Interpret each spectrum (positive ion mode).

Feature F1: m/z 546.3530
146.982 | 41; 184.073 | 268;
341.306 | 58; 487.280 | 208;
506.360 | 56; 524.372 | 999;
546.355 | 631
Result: Composition C26H54NNaO7P+; not identified further. Elutes at 2.4 min.

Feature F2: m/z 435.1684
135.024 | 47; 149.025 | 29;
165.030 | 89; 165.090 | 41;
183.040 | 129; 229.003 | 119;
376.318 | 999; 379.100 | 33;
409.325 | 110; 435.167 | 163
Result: Tentative composition C19H33O7P2+. This scan alone may not settle the call. Much of the strong signal is not assigned to this ion. Elutes at 2.0 min.

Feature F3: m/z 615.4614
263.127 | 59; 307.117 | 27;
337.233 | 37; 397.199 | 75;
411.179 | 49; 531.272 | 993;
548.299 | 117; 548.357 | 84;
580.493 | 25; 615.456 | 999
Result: Tentative composition C36H64NaO6+. This ion alone may not settle the call. Much of the strong signal is not assigned to this ion. Elutes at 2.4 min.

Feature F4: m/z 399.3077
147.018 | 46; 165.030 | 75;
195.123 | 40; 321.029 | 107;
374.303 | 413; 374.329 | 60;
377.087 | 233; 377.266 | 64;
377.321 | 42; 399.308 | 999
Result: Tentative composition C21H44NaO5+. This scan alone may not settle the call. Elutes at 2.2 min.

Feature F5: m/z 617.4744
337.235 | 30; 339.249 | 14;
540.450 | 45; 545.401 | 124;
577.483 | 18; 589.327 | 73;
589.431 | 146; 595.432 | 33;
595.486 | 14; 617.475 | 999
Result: Tentative composition C36H66NaO6+. This ion alone may not settle the call. Elutes at 2.4 min.

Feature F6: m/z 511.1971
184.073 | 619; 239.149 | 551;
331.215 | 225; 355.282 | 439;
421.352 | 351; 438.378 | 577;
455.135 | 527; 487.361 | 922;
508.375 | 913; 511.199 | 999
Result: Neutral losses: C4H8 to 455.135. Elutes at 2.3 min.

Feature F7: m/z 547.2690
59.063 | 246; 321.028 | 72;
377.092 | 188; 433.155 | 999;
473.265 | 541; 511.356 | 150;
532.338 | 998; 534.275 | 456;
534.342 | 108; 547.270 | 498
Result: Tentative composition C25H45N2O7P2+. This ion alone may not settle the call. Elutes at 2.1 min.

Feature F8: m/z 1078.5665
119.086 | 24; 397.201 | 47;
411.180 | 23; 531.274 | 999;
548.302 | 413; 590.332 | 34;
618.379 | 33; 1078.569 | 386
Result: Tentative composition C66H80NO12+. This ion alone may not settle the call. Much of the strong signal is not assigned to this ion. Elutes at 2.2 min.

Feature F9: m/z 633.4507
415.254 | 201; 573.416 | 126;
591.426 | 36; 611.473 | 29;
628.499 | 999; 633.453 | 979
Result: Tentative composition C32H66NaO10+. This ion alone may not settle the call. Elutes at 2.3 min.

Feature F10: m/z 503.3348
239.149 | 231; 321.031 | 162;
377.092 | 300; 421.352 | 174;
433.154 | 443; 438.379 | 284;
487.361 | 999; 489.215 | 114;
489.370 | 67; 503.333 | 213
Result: Tentative composition C25H52KO7+. This ion alone may not settle the call. Much of the strong signal is not assigned to this ion. Elutes at 2.1 min.

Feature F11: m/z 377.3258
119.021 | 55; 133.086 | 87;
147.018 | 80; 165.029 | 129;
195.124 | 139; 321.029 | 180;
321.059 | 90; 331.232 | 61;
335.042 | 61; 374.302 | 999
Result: Formula candidates: C21H45O5+ (score 0.61, explains 48%). If right, neutral C21H44O5, [M+H]+. Fragments with one fitting formula: 133.086 C6H13O3+. Elutes at 2.2 min.

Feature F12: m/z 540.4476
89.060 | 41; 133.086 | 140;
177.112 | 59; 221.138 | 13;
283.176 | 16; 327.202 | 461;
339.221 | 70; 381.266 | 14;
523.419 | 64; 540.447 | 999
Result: C28H62NO8+; most likely C28H58O8 as [M+NH4]+. No structure assigned. Elutes at 2.4 min.
Assigned peaks: 540.447 C28H62NO8+ (precursor) | 523.419 C28H59O8+ (loss of NH3) | 327.202 C14H31O8+
Structure candidates for C28H58O8 [M+NH4]+, most likely first: CCCCCCCCCCCCCCOCCOCCOCCOCCOCCOCCOCCO (0.26) | CCCCCCCCCCCCC(C)OCCOCCOCCOCCOCCOCCOCCO (in silico) (0.06) | other (0.68)

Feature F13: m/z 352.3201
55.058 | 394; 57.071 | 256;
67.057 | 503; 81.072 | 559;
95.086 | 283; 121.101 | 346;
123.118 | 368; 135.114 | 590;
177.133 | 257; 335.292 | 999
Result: Fragments with one fitting formula: 121.101 C9H13+, 95.086 C7H11+. Elutes at 2.1 min.

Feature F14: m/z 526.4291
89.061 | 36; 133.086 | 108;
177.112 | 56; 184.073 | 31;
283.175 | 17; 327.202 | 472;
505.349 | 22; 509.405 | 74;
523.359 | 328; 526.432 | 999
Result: C27H60NO8+; most likely C27H56O8 as [M+NH4]+. No structure assigned. Elutes at 2.0 min.
Assigned peaks: 526.432 C27H60NO8+ (precursor) | 509.405 C27H57O8+ (loss of NH3) | 327.202 C14H31O8+ (loss of C13H29N)

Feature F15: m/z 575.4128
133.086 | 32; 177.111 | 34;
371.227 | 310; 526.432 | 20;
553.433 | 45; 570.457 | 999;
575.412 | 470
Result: Tentative composition C29H60NaO9+. This ion alone may not settle the call. Much of the strong signal is not assigned to this ion. Elutes at 2.0 min.

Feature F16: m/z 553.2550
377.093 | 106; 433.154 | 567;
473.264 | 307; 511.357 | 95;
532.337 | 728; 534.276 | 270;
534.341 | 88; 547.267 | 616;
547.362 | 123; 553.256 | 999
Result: Tentative composition C33H38NaO6+. This ion alone may not settle the call. Much of the strong signal is not assigned to this ion. Elutes at 2.1 min.

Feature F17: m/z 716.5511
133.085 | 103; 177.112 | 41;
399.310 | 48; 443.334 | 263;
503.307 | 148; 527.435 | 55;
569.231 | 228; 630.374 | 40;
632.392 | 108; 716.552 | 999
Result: Tentative composition C36H78NO12+. This scan alone may not settle the call. Elutes at 2.2 min.

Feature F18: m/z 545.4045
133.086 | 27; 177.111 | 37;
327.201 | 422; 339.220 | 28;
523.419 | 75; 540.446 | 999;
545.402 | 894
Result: Tentative composition C28H58NaO8+. This ion alone may not settle the call. Elutes at 2.4 min.

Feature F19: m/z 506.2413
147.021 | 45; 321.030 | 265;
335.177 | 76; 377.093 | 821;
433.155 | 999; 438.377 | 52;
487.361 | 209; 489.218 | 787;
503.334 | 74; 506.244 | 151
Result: C23H42NO7P2+; most likely C23H38O7P2 as [M+NH4]+. No structure assigned. Elutes at 2.1 min.
Assigned peaks: 506.244 C23H42NO7P2+ (precursor) | 489.218 C23H39O7P2+ (loss of NH3) | 433.155 C19H31O7P2+ (loss of C4H11N) | 377.093 C15H23O7P2+ (loss of C8H19N) | 335.177 C19H28O3P+ (loss of C4H14NO4P) | 321.030 C11H15O7P2+ (loss of C12H27N) | 147.021 C5H8O3P+
Structure candidates for C23H38O7P2 [M+NH4]+, most likely first: CC(C)(C)c1cc(C(C)(C)C)c(OP2OCC3(CO2)COP(=O)(O)OC3)c(C(C)(C)C)c1 (in silico) (0.18) | other (0.82)

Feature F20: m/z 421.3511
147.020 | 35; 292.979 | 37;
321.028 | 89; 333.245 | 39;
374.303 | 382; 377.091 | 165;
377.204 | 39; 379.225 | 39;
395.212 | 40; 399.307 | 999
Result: Tentative composition C23H49O6+. This scan alone may not settle the call. Much of the strong signal is not assigned to this ion. Elutes at 2.2 min.

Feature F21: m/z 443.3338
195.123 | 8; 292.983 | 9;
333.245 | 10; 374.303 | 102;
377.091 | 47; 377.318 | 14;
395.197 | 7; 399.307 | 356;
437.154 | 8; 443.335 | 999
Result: C23H48NaO6+; most likely C23H48O6 as [M+Na]+. No structure assigned. Class: Organooxygen compounds. This ion alone may not settle the call. Elutes at 2.2 min.
Assigned peaks: 443.335 C23H48NaO6+ (precursor) | 399.307 C21H44NaO5+ (loss of C2H4O)

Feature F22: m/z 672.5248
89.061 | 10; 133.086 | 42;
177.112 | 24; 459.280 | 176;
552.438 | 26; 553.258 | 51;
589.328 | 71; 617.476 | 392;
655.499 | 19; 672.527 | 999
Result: C34H74NO11+; most likely C34H70O11 as [M+NH4]+. No structure assigned. Elutes at 2.3 min.

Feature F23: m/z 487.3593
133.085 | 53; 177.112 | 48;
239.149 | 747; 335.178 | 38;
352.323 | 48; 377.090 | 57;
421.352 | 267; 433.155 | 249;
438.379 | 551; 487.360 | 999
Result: C25H52NaO7+; most likely C25H52O7 as [M+Na]+. No structure assigned. This ion alone may not settle the call. Elutes at 2.1 min.
Assigned peaks: 487.360 C25H52NaO7+ (precursor) | 421.352 C23H49O6+ (loss of C2H3NaO) | 239.149 C10H23O6+

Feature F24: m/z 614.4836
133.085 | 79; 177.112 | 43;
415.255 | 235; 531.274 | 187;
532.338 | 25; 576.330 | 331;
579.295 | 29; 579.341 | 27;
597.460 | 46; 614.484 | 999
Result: C31H68NO10+; most likely C31H64O10 as [M+NH4]+. No structure assigned. Elutes at 2.1 min.

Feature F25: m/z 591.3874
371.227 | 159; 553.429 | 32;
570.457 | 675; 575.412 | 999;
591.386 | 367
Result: Tentative composition C29H60KO9+. This ion alone may not settle the call. Much of the strong signal is not assigned to this ion. Elutes at 2.0 min.

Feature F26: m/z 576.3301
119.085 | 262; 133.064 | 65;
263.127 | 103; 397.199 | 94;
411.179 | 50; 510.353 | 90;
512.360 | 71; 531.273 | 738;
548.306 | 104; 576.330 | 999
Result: Formula candidates: C28H51NO9P+ (score 0.57, explains 71%). If right, neutral C28H50NO9P, [M+H]+. If C28H51NO9P+: fragment formulas: 531.273 C26H44O9P+, 411.179 C17H32O9P+, 397.199 C17H34O8P+, 263.127 C15H19O4+, 133.064 C9H9O+, 119.085 C9H11+. Neutral losses: C2H7N to 531.273. Elutes at 2.1 min.

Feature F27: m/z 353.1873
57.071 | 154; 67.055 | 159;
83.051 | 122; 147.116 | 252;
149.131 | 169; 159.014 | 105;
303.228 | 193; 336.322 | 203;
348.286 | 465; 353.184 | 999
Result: Tentative composition C21H25N2O3+. This scan alone may not settle the call. Elutes at 2.0 min.

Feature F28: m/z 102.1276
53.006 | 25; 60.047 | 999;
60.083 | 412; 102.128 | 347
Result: Tentative composition C6H16N+. Much of the strong signal is not assigned to this ion. Elutes at 2.5 min.

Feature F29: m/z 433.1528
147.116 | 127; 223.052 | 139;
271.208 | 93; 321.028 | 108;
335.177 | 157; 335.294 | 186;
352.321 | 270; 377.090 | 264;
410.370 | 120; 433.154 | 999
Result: Neutral losses: C4H8 to 377.090, H3PO4 to 335.177. Fragments with one fitting formula: 147.116 C11H15+. Elutes at 2.1 min.

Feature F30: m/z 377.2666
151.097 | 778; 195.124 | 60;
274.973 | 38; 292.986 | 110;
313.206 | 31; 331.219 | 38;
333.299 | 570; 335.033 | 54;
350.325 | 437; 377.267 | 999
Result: Tentative composition C21H38NaO4+. This ion alone may not settle the call. Elutes at 2.3 min.

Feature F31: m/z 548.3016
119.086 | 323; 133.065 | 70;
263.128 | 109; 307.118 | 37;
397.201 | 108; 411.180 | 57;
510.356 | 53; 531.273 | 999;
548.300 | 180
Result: C33H42NO6+; most likely C33H38O6 as [M+NH4]+. No structure assigned. Elutes at 2.2 min.
Assigned peaks: 548.300 C33H42NO6+ (precursor) | 531.273 C33H39O6+ (loss of NH3) | 411.180 C24H27O6+ (loss of C9H15N) | 397.201 C24H29O5+ (loss of C9H13NO) | 263.128 C15H19O4+ | 133.065 C9H9O+ | 119.086 C9H11+

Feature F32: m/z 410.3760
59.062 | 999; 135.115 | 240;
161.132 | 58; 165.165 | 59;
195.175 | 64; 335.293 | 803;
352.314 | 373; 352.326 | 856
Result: Fragments with one fitting formula: 165.165 C12H21+, 161.132 C12H17+. Elutes at 2.1 min.

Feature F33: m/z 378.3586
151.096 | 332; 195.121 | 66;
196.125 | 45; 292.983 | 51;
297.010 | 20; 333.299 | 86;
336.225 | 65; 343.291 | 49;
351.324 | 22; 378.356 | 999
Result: Tentative composition C21H48NO4+. This scan alone may not settle the call. Elutes at 2.3 min.
Assigned peaks: 378.356 C21H48NO4+ (precursor) | 333.299 C19H41O4+ (loss of C2H7N) | 151.096 C6H15O4+
Structure candidates for C21H44O4 [M+NH4]+, most likely first: 2-[2-(2-pentadecoxyethoxy)ethoxy]ethanol, CCCCCCCCCCCCCCCOCCOCCOCCO (0.26) | other (0.74)

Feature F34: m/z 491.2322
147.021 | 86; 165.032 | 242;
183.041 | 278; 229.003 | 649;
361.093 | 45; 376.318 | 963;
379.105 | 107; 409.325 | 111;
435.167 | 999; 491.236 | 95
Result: Tentative composition C23H41O7P2+. Elutes at 2.0 min.
Assigned peaks: 491.236 C23H41O7P2+ (precursor) | 435.167 C19H33O7P2+ (loss of C4H8) | 379.105 C15H25O7P2+ (loss of C8H16) | 229.003 C5H11O6P2+ | 165.032 C5H10O4P+ | 147.021 C5H8O3P+

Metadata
Sample origin: Homo sapiens
Sample: material: plasma
Project: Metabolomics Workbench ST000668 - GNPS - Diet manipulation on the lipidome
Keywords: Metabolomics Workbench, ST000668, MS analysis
